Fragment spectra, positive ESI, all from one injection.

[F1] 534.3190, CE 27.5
60.082: 6% "C3H10N+"
71.074: 1%
86.097: 27% "C5H12N+"
104.107: 27% "C5H14NO+"
125.000: 14% "C2H6O4P+"
184.073: 100% "C5H15NO4P+"
334.107: 1%
404.117: 1%
516.196: 1%
534.320: 38% "C26H49NO8P+ (precursor)"
Identity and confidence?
Likely the lipid PC 18:2 (C26H48NO8P, [M+H]+).

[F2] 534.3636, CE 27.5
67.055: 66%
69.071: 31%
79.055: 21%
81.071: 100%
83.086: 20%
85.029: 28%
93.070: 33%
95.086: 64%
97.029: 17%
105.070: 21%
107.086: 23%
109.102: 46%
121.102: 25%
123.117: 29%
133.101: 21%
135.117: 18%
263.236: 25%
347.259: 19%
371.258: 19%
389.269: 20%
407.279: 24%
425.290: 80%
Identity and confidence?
Low-mass fragments fit 135.117 C10H15+, 133.101 C10H13+, 123.117 C9H15+, 121.102 C9H13+, 109.102 C8H13+, 107.086 C8H11+, 105.070 C8H9+, 97.029 C5H5O2+, 95.086 C7H11+, 93.070 C7H9+, 83.086 C6H11+, 81.071 C6H9+.

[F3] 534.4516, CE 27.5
70.066: 8% "C4H8N+"
88.076: 15% "C4H10NO+"
102.092: 10% "C5H12NO+"
137.003: 2%
137.027: 2%
219.174: 88% "C15H23O+"
256.263: 100% "C16H34NO+"
274.275: 7% "C16H36NO2+"
405.827: 2%
534.452: 92% "C33H60NO4+ (precursor)"
What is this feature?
Best ion formula, uncertain: C33H60NO4+.
Candidates for C33H59NO4 [M+H]+, with the chance of each: 0.13 CCCCCCCCCCCCN(CCO)CCOC(=O)CCc1cc(C(C)(C)C)c(O)c(C(C)(C)C)c1 (in silico) | 0.87 none of these

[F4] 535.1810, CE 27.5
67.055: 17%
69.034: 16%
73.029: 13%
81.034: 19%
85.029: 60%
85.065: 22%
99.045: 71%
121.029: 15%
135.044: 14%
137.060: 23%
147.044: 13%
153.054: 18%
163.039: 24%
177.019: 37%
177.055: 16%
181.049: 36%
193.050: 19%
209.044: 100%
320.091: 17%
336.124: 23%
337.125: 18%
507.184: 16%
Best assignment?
Low-mass fragments fit 153.054 C8H9O3+, 137.060 C8H9O2+, 99.045 C5H7O2+, 85.065 C5H9O+, 85.029 C4H5O2+, 81.034 C5H5O+.

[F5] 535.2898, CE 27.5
67.055: 21% "C5H7+"
79.055: 21% "C6H7+"
81.071: 27% "C6H9+"
93.070: 25% "C7H9+"
95.086: 21% "C7H11+"
105.070: 31% "C8H9+"
115.039: 100% "C5H7O3+"
119.086: 31% "C9H11+"
121.101: 24% "C9H13+"
131.085: 23% "C10H11+"
133.101: 32% "C10H13+"
135.117: 22% "C10H15+"
145.101: 27% "C11H13+"
147.117: 33% "C11H15+"
159.117: 29% "C12H15+"
161.133: 25% "C12H17+"
173.132: 22% "C13H17+"
259.205: 33% "C18H27O+"
385.238: 26% "C24H33O4+"
403.248: 36% "C24H35O5+"
421.258: 85% "C24H37O6+"
535.291: 31% "C29H43O9+ (precursor)"
What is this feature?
Best ion formula, uncertain: C29H43O9+.

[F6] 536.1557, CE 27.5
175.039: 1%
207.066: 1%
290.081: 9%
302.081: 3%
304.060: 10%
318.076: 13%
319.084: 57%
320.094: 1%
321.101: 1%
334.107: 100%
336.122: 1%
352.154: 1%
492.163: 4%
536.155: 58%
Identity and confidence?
Candidate ion formulas, none certain: C28H26NO10+ (92% of fragment height). If C28H26NO10+: peaks explained: 334.107 C20H16NO4+, 318.076 C19H12NO4+, 304.060 C18H10NO4+, 290.081 C18H12NO3+.

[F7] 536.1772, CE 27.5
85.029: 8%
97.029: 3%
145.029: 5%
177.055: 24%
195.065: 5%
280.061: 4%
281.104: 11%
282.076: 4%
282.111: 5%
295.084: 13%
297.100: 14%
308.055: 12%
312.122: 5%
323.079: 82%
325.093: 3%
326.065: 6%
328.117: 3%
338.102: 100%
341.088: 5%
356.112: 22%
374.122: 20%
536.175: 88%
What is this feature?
Candidate ion formulas, none certain: C25H30NO12+ (92% of fragment height). If C25H30NO12+: assigned ions: 356.112 C19H18NO6+, 341.088 C15H17O9+, 338.102 C19H16NO5+, 326.065 C17H12NO6+, 282.076 C16H12NO4+, 195.065 C10H11O4+, 177.055 C10H9O3+, 145.029 C9H5O2+, 85.029 C4H5O2+.

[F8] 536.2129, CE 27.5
69.034: 4% "C4H5O+"
85.029: 12% "C4H5O2+"
87.045: 1% "C4H7O2+"
97.029: 5% "C5H5O2+"
121.066: 2% "C8H9O+"
149.060: 22% "C9H9O2+"
151.076: 20% "C9H11O2+"
160.076: 4% "C10H10NO+"
164.070: 6% "C9H10NO2+"
165.055: 4% "C9H9O3+"
167.070: 24% "C9H11O3+"
179.094: 25% "C10H13NO2+•"
180.102: 17% "C10H14NO2+"
190.087: 4% "C11H12NO2+"
192.102: 6% "C11H14NO2+"
195.065: 8% "C10H11O4+"
206.081: 9% "C11H12NO3+"
284.104: 3% "C17H16O4+•"
293.081: 2% "C18H13O4+"
331.118: 1% "C18H19O6+"
374.160: 19% "C20H24NO6+"
536.213: 100% "C26H34NO11+ (precursor)"
Which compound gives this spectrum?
C26H34NO11+; most likely C26H33NO11 as [M+H]+. No structure assigned.
Candidates for C26H33NO11 [M+H]+, with the chance of each: 0.20 COC(=O)C(Cc1ccccc1)NC(=O)C1=COC(OC2OC(CO)C(O)C(O)C2O)C2C(CO)=CCC12 | 0.80 none of these

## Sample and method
Organism listed for the study: Coptis chinensis
Instrument: Q Exactive
Title: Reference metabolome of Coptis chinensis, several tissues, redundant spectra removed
